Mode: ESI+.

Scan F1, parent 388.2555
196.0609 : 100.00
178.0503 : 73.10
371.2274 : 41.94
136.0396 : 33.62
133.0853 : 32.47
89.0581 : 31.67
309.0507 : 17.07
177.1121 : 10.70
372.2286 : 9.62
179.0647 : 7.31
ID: Composition C16H38NO9+; not identified further. Observed at 61 s.

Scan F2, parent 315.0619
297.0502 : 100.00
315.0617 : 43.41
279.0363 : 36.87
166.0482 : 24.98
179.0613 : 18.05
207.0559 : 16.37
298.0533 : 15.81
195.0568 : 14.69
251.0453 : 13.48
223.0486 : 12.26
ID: C15H11N2O6+; most likely C15H10N2O6 as [M+H]+. No structure assigned. Observed at 61 s.
Peak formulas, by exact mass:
- 179.0613 C12H7N2+
- 207.0559 C13H7N2O+
- 223.0486 C13H7N2O2+ (C2H4O4 lost)
- 297.0502 C15H9N2O5+ (H2O lost)
- 315.0617 precursor

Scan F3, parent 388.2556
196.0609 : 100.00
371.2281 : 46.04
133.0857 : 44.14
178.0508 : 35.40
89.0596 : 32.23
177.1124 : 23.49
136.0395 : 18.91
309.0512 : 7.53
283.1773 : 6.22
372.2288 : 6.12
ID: Composition C16H38NO9+; not identified further. Observed at 61 s.
Peak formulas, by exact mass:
- 89.0596 C4H9O2+
- 133.0857 C6H13O3+
- 177.1124 C8H17O4+
- 371.2281 C16H35O9+ (NH3 lost)

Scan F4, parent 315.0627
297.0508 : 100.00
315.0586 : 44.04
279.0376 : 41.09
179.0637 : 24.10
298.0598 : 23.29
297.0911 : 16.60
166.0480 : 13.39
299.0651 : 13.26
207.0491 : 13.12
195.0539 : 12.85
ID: Tentative composition C15H11N2O6+. Observed at 63 s.
Peak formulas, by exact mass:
- 195.0539 C12H7N2O+
- 297.0508 C15H9N2O5+ (H2O lost)
- 298.0598 C15H10N2O5+•
- 315.0586 precursor

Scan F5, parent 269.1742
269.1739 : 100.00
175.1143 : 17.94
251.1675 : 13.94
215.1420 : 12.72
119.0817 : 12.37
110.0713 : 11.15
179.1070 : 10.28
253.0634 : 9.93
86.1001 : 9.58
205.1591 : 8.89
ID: Tentative composition C15H25O4+. Observed at 63 s.

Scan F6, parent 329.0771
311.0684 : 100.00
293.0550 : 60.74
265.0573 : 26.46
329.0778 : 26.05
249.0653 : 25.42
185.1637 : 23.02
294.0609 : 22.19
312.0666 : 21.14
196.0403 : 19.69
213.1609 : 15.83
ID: Tentative composition C16H13N2O6+. This scan alone may not settle the call. Observed at 63 s.

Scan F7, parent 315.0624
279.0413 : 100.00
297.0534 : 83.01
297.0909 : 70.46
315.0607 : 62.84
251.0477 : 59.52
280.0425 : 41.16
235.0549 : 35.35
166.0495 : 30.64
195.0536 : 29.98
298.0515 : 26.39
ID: Tentative composition C15H11N2O6+. Observed at 64 s.

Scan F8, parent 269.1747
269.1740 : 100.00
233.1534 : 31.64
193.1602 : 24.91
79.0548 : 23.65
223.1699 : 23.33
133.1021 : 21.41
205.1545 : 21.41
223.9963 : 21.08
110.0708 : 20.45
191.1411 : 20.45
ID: Composition C15H25O4+; not identified further. This scan alone may not settle the call. Observed at 64 s.

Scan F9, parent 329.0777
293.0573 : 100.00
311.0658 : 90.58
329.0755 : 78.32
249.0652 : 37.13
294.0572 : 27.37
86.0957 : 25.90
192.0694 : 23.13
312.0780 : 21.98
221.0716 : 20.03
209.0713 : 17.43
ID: Tentative composition C16H13N2O6+. Observed at 65 s.
Peak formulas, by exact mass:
- 209.0713 C13H9N2O+
- 221.0716 C14H9N2O+
- 249.0652 C15H9N2O2+ (CH4O4 lost)
- 293.0573 C16H9N2O4+ (2 H2O lost)
- 311.0658 C16H11N2O5+ (H2O lost)
- 329.0755 precursor

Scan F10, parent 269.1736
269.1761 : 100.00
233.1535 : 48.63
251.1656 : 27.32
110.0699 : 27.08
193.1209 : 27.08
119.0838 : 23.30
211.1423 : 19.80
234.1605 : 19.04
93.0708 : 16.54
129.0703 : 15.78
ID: No confident match or formula. Observed at 65 s.

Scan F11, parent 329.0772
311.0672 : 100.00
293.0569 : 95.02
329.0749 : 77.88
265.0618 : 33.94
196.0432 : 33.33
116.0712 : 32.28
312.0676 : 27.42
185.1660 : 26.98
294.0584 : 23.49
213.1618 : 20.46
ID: C16H13N2O6+; most likely C16H12N2O6 as [M+H]+. No structure assigned. Observed at 66 s.
Peak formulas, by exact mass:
- 265.0618 C15H9N2O3+ (CH2O2 + H2O lost)
- 293.0569 C16H9N2O4+ (2 H2O lost)
- 311.0672 C16H11N2O5+ (H2O lost)
- 329.0749 precursor

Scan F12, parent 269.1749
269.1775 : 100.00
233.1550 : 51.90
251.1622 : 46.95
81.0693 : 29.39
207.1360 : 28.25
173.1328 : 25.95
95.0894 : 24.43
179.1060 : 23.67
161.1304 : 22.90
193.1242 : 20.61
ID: Fragments with one fitting formula: 81.0693 C6H9+. Observed at 66 s.

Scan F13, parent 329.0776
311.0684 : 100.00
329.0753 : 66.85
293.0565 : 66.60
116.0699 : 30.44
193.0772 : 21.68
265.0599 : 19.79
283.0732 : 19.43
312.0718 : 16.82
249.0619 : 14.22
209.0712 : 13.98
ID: C16H13N2O6+; most likely C16H12N2O6 as [M+H]+. No structure assigned. Observed at 67 s.

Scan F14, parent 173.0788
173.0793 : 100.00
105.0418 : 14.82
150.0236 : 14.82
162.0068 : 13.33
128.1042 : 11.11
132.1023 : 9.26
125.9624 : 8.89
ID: Composition C6H14NaO4+; not identified further. This ion alone may not settle the call. Observed at 67 s.

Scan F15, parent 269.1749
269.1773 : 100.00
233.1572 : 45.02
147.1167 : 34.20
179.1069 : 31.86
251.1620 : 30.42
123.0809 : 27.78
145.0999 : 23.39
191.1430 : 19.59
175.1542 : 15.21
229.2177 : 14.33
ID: Fragments with one fitting formula: 147.1167 C11H15+, 123.0809 C8H11O+. Observed at 68 s.

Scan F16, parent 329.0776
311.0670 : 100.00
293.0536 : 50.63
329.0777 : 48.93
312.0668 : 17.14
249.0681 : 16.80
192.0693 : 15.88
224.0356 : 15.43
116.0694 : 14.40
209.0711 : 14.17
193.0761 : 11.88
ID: Tentative composition C16H13N2O6+. This scan alone may not settle the call. Observed at 68 s.
Peak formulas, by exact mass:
- 192.0693 C13H8N2+•
- 193.0761 C13H9N2+
- 209.0711 C13H9N2O+
- 293.0536 C16H9N2O4+ (2 H2O lost)
- 311.0670 C16H11N2O5+ (H2O lost)
- 329.0777 precursor

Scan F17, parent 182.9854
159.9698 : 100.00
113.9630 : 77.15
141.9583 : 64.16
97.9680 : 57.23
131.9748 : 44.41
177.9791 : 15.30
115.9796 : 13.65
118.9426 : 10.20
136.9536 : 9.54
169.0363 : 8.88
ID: Likely inorganic or metal-containing ion. Observed at 68 s.

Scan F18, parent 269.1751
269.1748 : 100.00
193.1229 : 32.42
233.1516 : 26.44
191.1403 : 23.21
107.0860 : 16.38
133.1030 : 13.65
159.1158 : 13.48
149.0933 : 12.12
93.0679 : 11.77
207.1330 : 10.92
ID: C15H25O4+; most likely C15H24O4 as [M+H]+. No structure assigned. Observed at 69 s.

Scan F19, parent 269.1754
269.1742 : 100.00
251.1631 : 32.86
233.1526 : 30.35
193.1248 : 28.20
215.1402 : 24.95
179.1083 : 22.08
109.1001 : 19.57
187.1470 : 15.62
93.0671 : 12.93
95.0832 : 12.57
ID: Composition C15H25O4+; not identified further. Observed at 70 s.

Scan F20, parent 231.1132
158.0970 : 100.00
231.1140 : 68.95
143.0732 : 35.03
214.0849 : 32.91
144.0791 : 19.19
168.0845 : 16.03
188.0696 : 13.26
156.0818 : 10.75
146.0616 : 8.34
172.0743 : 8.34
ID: Tentatively Tetrahydroharman-3-carboxylic acid, CC1NC(C(=O)O)Cc2c1[nH]c1ccccc21 (C13H14N2O2, [M+H]+). Class: Harmala alkaloids. This scan alone may not settle the call. Observed at 70 s.
Peak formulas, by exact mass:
- 143.0732 C10H9N+•
- 158.0970 C11H12N+ (C2H3NO2 lost)
- 188.0696 C11H10NO2+ (C2H5N lost)
- 214.0849 C13H12NO2+ (NH3 lost)
- 231.1140 precursor
Ranked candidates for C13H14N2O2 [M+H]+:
- 0.68 Tetrahydroharman-3-carboxylic acid, CC1NC(C(=O)O)Cc2c1[nH]c1ccccc21
- 0.03 CC1c2c([nH]c3ccccc23)CNC1C(=O)O
- 0.29 none of these

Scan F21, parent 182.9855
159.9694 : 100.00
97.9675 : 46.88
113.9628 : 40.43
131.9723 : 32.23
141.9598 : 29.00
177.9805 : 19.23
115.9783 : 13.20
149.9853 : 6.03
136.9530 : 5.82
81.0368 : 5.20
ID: Likely inorganic or metal-containing ion. Observed at 71 s.

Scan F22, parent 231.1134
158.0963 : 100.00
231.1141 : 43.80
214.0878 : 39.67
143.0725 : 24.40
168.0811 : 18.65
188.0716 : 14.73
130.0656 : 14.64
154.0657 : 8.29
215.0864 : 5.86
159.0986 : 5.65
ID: Tentatively Tetrahydroharman-3-carboxylic acid, CC1NC(C(=O)O)Cc2c1[nH]c1ccccc21 (C13H14N2O2, [M+H]+). Class: Harmala alkaloids. Observed at 71 s.
Peak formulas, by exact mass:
- 130.0656 C9H8N+
- 143.0725 C10H9N+•
- 154.0657 C11H8N+ (C2H7NO2 lost)
- 158.0963 C11H12N+ (C2H3NO2 lost)
- 168.0811 C12H10N+ (CH5NO2 lost)
- 188.0716 C11H10NO2+ (C2H5N lost)
- 231.1141 precursor
Ranked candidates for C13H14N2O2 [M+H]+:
- 0.57 Tetrahydroharman-3-carboxylic acid, CC1NC(C(=O)O)Cc2c1[nH]c1ccccc21
- 0.04 CC1c2c([nH]c3ccccc23)CNC1C(=O)O
- 0.39 none of these

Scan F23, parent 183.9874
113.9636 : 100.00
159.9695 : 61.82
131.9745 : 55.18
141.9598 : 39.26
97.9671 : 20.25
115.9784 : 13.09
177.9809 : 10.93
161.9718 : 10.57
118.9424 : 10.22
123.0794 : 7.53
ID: Likely inorganic or metal-containing ion. Observed at 72 s.

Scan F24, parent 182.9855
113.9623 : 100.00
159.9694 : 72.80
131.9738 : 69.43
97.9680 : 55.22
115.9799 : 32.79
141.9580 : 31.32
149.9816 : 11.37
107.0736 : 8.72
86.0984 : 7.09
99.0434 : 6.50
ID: Likely inorganic or metal-containing ion. Observed at 72 s.

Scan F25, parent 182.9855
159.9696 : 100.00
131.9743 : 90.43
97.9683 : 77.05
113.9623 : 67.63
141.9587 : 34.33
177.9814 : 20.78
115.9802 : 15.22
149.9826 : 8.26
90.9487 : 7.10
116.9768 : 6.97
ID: Likely inorganic or metal-containing ion. Observed at 72 s.

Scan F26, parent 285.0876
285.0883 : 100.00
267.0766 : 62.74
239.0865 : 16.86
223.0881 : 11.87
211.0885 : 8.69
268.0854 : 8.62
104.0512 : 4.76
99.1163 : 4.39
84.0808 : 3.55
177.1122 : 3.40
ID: C15H13N2O4+; most likely C15H12N2O4 as [M+H]+. No structure assigned. Observed at 73 s.
Peak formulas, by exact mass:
- 267.0766 C15H11N2O3+ (H2O lost)
- 268.0854 C15H12N2O3+•
- 285.0883 precursor
Ranked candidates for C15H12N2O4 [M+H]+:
- 0.07 Griseoluteic acid, COc1ccc(CO)c2nc3cccc(C(=O)O)c3nc12
- 0.04 5-(2-hydroxyacetyl)-5,10-dihydrophenazine-1-carboxylic acid, O=C(O)c1cccc2c1Nc1ccccc1N2C(=O)CO
- 0.89 none of these

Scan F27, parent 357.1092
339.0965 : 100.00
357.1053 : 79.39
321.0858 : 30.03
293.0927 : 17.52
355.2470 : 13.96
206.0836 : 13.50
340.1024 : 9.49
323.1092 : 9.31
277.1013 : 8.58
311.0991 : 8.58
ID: C18H17N2O6+; most likely C18H16N2O6 as [M+H]+. No structure assigned. Observed at 74 s.
Peak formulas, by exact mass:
- 206.0836 C14H10N2+•
- 293.0927 C17H13N2O3+ (CH2O2 + H2O lost)
- 321.0858 C18H13N2O4+ (2 H2O lost)
- 339.0965 C18H15N2O5+ (H2O lost)
- 357.1053 precursor

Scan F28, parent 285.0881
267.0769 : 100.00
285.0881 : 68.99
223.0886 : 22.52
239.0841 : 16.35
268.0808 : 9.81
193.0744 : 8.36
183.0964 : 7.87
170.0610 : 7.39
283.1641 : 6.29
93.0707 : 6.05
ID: C15H13N2O4+; most likely C15H12N2O4 as [M+H]+. No structure assigned. Observed at 74 s.
Peak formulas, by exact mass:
- 93.0707 C7H9+
- 170.0610 C11H8NO+
- 267.0769 C15H11N2O3+ (H2O lost)
- 285.0881 precursor

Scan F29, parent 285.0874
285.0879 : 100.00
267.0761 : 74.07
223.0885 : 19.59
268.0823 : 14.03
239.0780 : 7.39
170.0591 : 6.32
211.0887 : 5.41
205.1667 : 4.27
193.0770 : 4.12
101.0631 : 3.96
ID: C15H13N2O4+; most likely C15H12N2O4 as [M+H]+. No structure assigned. Observed at 75 s.
Peak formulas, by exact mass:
- 170.0591 C11H8NO+
- 193.0770 C13H9N2+ (C2H4O4 lost)
- 267.0761 C15H11N2O3+ (H2O lost)
- 285.0879 precursor

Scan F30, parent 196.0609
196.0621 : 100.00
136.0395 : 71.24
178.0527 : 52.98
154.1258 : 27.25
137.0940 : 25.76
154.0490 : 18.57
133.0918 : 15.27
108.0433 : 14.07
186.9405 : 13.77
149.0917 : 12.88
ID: Mass differences fit C2H2O to 154.0490, C2H4O2 to 136.0395. Fragments with one fitting formula: 149.0917 C5H13N2O3+. Observed at 79 s.

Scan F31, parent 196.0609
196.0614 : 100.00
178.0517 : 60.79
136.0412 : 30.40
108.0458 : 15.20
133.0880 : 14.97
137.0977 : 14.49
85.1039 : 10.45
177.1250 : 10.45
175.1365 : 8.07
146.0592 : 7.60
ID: Composition C9H10NO4+; not identified further. Observed at 80 s.

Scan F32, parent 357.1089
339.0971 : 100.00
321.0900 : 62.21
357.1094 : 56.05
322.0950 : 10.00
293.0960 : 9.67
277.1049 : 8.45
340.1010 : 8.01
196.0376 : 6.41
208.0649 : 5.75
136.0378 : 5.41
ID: C18H17N2O6+; most likely C18H16N2O6 as [M+H]+. No structure assigned. This scan alone may not settle the call. Observed at 81 s.
Peak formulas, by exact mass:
- 339.0971 C18H15N2O5+ (H2O lost)
- 357.1094 precursor

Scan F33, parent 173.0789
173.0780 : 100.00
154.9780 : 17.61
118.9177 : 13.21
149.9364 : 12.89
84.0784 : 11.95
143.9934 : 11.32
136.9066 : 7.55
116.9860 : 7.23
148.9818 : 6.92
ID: Tentative composition C6H14NaO4+. This ion alone may not settle the call. Observed at 81 s.

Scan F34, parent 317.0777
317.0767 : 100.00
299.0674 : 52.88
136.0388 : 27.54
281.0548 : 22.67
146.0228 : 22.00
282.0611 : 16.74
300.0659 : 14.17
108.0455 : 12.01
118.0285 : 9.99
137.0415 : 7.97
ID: Mass differences fit H2O to 299.0674, 2 H2O to 281.0548. Observed at 82 s.

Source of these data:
Organism: Homo sapiens
Mass spectrometer: maXis
Extract: 90% ethanol
Method: RP C18 LC-MS/MS positive, maXis qTOF
Material: feces (swab extract)
Study: AMG 500 antibiotics 09222016
Accession: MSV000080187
